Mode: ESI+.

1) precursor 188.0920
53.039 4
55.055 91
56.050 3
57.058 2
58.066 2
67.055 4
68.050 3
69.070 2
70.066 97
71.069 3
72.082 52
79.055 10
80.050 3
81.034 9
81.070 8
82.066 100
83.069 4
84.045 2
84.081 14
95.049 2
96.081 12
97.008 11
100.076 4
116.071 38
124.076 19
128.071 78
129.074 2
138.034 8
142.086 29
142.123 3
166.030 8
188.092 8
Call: C8H14NO4+; most likely C8H13NO4 as [M+H]+. No structure assigned. Class: Carboxylic acids and derivatives. Confidence 0.82. Observed at 1.2 min.
Assigned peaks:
- 53.039 C4H5+
- 55.055 C4H7+
- 70.066 C4H8N+
- 72.082 C4H10N+
- 79.055 C6H7+
- 81.034 C5H5O+
- 81.070 C6H9+
- 82.066 C5H8N+
- 84.081 C5H10N+
- 96.081 C6H10N+ loss of C2H4O4
- 116.071 C5H10NO2+ loss of C3H4O2
- 124.076 C7H10NO+ loss of CH2O2 + H2O
- 128.071 C6H10NO2+ loss of C2H4O2
- 142.086 C7H12NO2+ loss of CH2O2
- 188.092 C8H14NO4+ (precursor)

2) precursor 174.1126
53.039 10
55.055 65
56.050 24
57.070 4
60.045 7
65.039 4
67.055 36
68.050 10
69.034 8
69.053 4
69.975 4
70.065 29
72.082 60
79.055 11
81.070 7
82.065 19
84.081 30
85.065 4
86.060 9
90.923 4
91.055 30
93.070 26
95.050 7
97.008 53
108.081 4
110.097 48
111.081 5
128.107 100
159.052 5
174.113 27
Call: C8H16NO3+; most likely C8H15NO3 as [M+H]+. No structure assigned. Confidence 0.79. Observed at 1.2 min.
Assigned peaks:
- 53.039 C4H5+
- 55.055 C4H7+
- 56.050 C3H6N+
- 57.070 C4H9+
- 60.045 C2H6NO+
- 65.039 C5H5+
- 67.055 C5H7+
- 68.050 C4H6N+
- 69.034 C4H5O+
- 70.065 C4H8N+
- 72.082 C4H10N+
- 79.055 C6H7+ loss of C2H9NO3
- 81.070 C6H9+ loss of C2H7NO3
- 82.065 C5H8N+ loss of C3H8O3
- 84.081 C5H10N+ loss of C3H6O3
- 85.065 C5H9O+ loss of C3H7NO2
- 86.060 C4H8NO+ loss of C4H8O2
- 91.055 C7H7+ loss of CH9NO3
- 93.070 C7H9+ loss of CH7NO3
- 95.050 C6H7O+ loss of C2H9NO2
- 108.081 C7H10N+ loss of CH6O3
- 110.097 C7H12N+ loss of CH2O2 + H2O
- 111.081 C7H11O+ loss of CH5NO2
- 128.107 C7H14NO+ loss of CH2O2
- 174.113 C8H16NO3+ (precursor)
Ranked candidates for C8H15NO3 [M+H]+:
- 2-amino-8-oxooctanoic acid, NC(CCCCCC=O)C(=O)O: 21%
- none of these: 79%

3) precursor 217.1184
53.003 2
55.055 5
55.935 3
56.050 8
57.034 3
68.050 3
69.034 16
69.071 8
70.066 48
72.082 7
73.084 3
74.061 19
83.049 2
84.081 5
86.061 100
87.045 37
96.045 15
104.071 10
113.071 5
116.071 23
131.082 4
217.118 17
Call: C9H17N2O4+; most likely C9H16N2O4 as [M+H]+. No structure assigned. Class: Carboxylic acids and derivatives. Confidence 0.85. Observed at 1.2 min.
Assigned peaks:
- 55.055 C4H7+
- 56.050 C3H6N+
- 69.034 C4H5O+
- 69.071 C5H9+
- 70.066 C4H8N+
- 72.082 C4H10N+
- 74.061 C3H8NO+
- 84.081 C5H10N+
- 86.061 C4H8NO+
- 87.045 C4H7O2+
- 96.045 C5H6NO+
- 104.071 C4H10NO2+
- 113.071 C5H9N2O+
- 116.071 C5H10NO2+
- 217.118 C9H17N2O4+ (precursor)

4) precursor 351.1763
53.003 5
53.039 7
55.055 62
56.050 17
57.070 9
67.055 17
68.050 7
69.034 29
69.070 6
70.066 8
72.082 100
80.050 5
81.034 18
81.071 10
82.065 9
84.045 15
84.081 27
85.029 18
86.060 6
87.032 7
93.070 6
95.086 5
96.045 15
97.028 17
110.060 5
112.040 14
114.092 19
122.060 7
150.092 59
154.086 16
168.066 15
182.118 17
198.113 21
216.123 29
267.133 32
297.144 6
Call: Low-mass fragments fit 154.086 C8H12NO2+, 150.092 C9H12NO+, 114.092 C6H12NO+, 112.040 C5H6NO2+, 110.060 C6H8NO+, 97.028 C5H5O2+, 96.045 C5H6NO+, 95.086 C7H11+, 93.070 C7H9+, 86.060 C4H8NO+, 85.029 C4H5O2+, 84.081 C5H10N+, 84.045 C4H6NO+, 82.065 C5H8N+, 81.034 C5H5O+, 80.050 C5H6N+, 70.066 C4H8N+, 69.070 C5H9+, 68.050 C4H6N+, 67.055 C5H7+, 57.070 C4H9+, 56.050 C3H6N+. Commonly read as 84.081 (lysine or pipecolate immonium), 84.045 (glutamate or glutamine fragment), though other structures fit. Formula: undetermined. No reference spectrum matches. Observed at 1.2 min.

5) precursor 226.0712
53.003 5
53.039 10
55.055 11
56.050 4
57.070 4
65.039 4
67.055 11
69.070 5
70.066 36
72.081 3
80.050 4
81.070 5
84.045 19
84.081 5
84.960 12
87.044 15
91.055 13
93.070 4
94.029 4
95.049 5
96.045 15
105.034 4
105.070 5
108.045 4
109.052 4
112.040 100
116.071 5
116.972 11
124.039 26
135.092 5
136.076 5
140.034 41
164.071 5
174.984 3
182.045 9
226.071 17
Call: Ion formula probably C10H12NO5+. This spectrum alone may not be enough to confirm it. Confidence 0.83. Observed at 1.2 min.
Assigned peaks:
- 53.003 C3HO+
- 53.039 C4H5+
- 55.055 C4H7+
- 67.055 C5H7+
- 69.070 C5H9+
- 70.066 C4H8N+
- 80.050 C5H6N+
- 81.070 C6H9+
- 84.045 C4H6NO+
- 87.044 C4H7O2+
- 91.055 C7H7+
- 93.070 C7H9+
- 94.029 C5H4NO+
- 95.049 C6H7O+
- 96.045 C5H6NO+
- 105.070 C8H9+
- 112.040 C5H6NO2+
- 124.039 C6H6NO2+
- 136.076 C8H10NO+ loss of C2H2O4
- 140.034 C6H6NO3+ loss of C4H6O2
- 164.071 C9H10NO2+ loss of CH2O3
- 182.045 C8H8NO4+ loss of C2H4O
- 226.071 C10H12NO5+ (precursor)
Ranked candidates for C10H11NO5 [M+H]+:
- O=C(O)CCCOC(=O)c1cccnc1O (in silico): 10%
- none of these: 90%

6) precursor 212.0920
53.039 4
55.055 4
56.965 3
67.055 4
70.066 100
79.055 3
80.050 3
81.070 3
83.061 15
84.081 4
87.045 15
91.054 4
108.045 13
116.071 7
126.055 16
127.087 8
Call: C10H14NO4+; most likely C10H13NO4 as [M+H]+. No structure assigned. Confidence 0.73. Observed at 1.2 min.
Assigned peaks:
- 70.066 C4H8N+
- 87.045 C4H7O2+
- 91.054 C7H7+
- 108.045 C6H6NO+
- 116.071 C5H10NO2+ loss of C5H4O2
- 126.055 C6H8NO2+ loss of C4H6O2

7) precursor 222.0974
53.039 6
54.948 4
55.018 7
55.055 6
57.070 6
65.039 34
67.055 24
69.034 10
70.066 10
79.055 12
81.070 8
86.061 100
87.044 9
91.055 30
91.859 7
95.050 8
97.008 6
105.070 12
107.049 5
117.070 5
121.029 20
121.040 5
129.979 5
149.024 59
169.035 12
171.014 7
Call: Ion formula probably C8H16NO6+. Confidence 0.82. Observed at 1.2 min.
Assigned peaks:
- 53.039 C4H5+
- 55.018 C3H3O+
- 55.055 C4H7+
- 57.070 C4H9+
- 65.039 C5H5+
- 67.055 C5H7+
- 69.034 C4H5O+
- 70.066 C4H8N+
- 79.055 C6H7+
- 81.070 C6H9+
- 86.061 C4H8NO+
- 87.044 C4H7O2+
- 91.055 C7H7+
- 95.050 C6H7O+
- 107.049 C7H7O+
- 121.029 C7H5O2+

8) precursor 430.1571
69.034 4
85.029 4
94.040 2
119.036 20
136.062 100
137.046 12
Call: [M+H]+ of C16H23N5O9; a weak lead is Nc1ncnc2c1ncn2C1OC(CO)C(OC2OC(CO)C(O)C(O)C2O)C1O or something close to it. Confidence 0.51. Observed at 1.2 min.
Assigned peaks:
- 119.036 C5H3N4+
- 136.062 C5H6N5+
- 137.046 C5H5N4O+
Ranked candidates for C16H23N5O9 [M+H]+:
- Nc1ncnc2c1ncn2C1OC(CO)C(OC2OC(CO)C(O)C(O)C2O)C1O: 24%
- Nc1ncnc2c1ncn2C1OC(COC2OC(CO)C(O)C(O)C2O)C(O)C1O (in silico): 7%
- none of these: 69%

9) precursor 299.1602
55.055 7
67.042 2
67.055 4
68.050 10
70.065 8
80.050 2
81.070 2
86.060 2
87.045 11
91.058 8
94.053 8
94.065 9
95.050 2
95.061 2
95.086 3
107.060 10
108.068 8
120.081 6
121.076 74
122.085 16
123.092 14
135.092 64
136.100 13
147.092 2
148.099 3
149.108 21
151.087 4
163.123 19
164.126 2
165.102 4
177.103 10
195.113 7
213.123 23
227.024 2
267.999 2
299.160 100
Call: Formula candidates: C14H23N2O5+ 0.65. If right, neutral C14H22N2O5, [M+H]+. Under C14H23N2O5+: fragment formulas: 213.123 C10H17N2O3+, 195.113 C10H15N2O2+, 177.103 C10H13N2O+, 165.102 C9H13N2O+, 163.123 C10H15N2+, 151.087 C8H11N2O+, 149.108 C9H13N2+, 135.092 C8H11N2+, 123.092 C7H11N2+, 121.076 C7H9N2+, 120.081 C8H10N+, 107.060 C6H7N2+, 94.065 C6H8N+, 87.045 C4H7O2+, 70.065 C4H8N+, 68.050 C4H6N+, 67.055 C5H7+, 55.055 C4H7+. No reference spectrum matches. Observed at 1.2 min.

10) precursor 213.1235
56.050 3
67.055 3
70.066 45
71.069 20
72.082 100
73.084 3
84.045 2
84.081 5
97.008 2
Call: C10H17N2O3+; most likely C10H16N2O3 as [M+H]+. No structure assigned. Confidence 0.84. Observed at 1.2 min.
Assigned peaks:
- 70.066 C4H8N+
- 72.082 C4H10N+
- 84.081 C5H10N+

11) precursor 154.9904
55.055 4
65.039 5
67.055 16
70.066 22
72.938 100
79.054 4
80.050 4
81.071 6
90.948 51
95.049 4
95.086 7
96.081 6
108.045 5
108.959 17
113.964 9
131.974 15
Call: Likely inorganic or metal-containing ion. Confidence 0.80. Observed at 1.2 min.

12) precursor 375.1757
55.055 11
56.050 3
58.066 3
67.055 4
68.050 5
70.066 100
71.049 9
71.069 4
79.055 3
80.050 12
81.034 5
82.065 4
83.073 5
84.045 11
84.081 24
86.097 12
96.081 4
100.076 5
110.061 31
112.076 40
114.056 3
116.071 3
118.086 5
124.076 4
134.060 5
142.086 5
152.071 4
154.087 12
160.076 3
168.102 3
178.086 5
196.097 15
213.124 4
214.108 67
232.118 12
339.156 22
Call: Precursor loses 2 H2O to 339.156. Low-mass fragments fit 154.087 C8H12NO2+, 142.086 C7H12NO2+, 118.086 C5H12NO2+, 112.076 C6H10NO+, 110.061 C6H8NO+, 100.076 C5H10NO+, 86.097 C5H12N+, 84.081 C5H10N+, 84.045 C4H6NO+, 80.050 C5H6N+, 71.049 C4H7O+, 55.055 C4H7+. Commonly read as 84.081 (lysine or pipecolate immonium), though other structures fit. Formula: undetermined. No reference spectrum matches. Observed at 1.2 min.

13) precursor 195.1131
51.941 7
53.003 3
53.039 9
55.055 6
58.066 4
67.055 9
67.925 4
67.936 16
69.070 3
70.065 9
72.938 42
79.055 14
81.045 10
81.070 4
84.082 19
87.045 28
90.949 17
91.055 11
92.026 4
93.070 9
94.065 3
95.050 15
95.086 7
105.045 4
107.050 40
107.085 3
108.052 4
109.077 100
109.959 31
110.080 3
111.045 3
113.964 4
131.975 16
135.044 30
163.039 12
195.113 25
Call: Ion formula probably C10H15N2O2+. Confidence 0.57. Observed at 1.3 min.
Assigned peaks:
- 53.039 C4H5+
- 55.055 C4H7+
- 58.066 C3H8N+
- 67.055 C5H7+
- 70.065 C4H8N+
- 79.055 C6H7+
- 81.045 C4H5N2+
- 81.070 C6H9+
- 84.082 C5H10N+
- 87.045 C4H7O2+
- 91.055 C7H7+
- 93.070 C7H9+
- 95.050 C6H7O+
- 95.086 C7H11+
- 107.050 C7H7O+ loss of C3H8N2O
- 109.077 C6H9N2+ loss of C4H6O2
- 135.044 C8H7O2+ loss of C2H8N2
- 195.113 C10H15N2O2+ (precursor)

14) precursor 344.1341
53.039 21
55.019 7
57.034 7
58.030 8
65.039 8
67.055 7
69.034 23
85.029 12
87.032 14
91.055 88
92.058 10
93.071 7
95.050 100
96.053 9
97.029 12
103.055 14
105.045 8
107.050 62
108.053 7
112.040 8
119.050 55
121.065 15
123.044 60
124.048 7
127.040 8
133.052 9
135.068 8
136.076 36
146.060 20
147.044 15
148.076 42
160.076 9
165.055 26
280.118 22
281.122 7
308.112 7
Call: [M+H]+ of C15H21NO8; probably N-Fructosyl tyrosine, O=C(O)C(Cc1ccc(O)cc1)NCC1(O)OC(CO)C(O)C1O or a near isomer. Confidence 0.74. Observed at 1.3 min.
Assigned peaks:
- 53.039 C4H5+
- 55.019 C3H3O+
- 57.034 C3H5O+
- 58.030 C2H4NO+
- 65.039 C5H5+
- 67.055 C5H7+
- 69.034 C4H5O+
- 85.029 C4H5O2+
- 91.055 C7H7+
- 93.071 C7H9+
- 95.050 C6H7O+
- 97.029 C5H5O2+
- 103.055 C8H7+
- 107.050 C7H7O+
- 112.040 C5H6NO2+
- 119.050 C8H7O+
- 121.065 C8H9O+
- 123.044 C7H7O2+
- 127.040 C6H7O3+
- 136.076 C8H10NO+
- 146.060 C9H8NO+
- 147.044 C9H7O2+
- 148.076 C9H10NO+
- 160.076 C10H10NO+
- 165.055 C9H9O3+
- 280.118 C14H18NO5+ loss of CH2O2 + H2O
Ranked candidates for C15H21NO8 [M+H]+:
- N-Fructosyl tyrosine, O=C(O)C(Cc1ccc(O)cc1)NCC1(O)OC(CO)C(O)C1O: 24%
- N-(1-deoxy-fructopyranos-1-yl)-tyrosine betaine, O=C(O)C(Cc1ccc(O)cc1)NCC1(O)OCC(O)C(O)C1O: 9%
- O=C(O)C(Cc1ccc(O)cc1)NC1(CO)OC(CO)C(O)C1O: 3%
- none of these: 64%

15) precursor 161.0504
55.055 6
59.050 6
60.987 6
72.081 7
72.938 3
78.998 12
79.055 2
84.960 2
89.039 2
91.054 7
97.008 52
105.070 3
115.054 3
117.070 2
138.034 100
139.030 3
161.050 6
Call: Formula: undetermined. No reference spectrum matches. Observed at 1.3 min.

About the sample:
Instrument: Thermo-Fisher Q-Orbitrap MS/MS
Study design: Non-targeted UHPLC-Q-Exactive screening of pyrrolizidine alkaloids in Chinese medicinal plants. Runs are plant extracts.
Preparation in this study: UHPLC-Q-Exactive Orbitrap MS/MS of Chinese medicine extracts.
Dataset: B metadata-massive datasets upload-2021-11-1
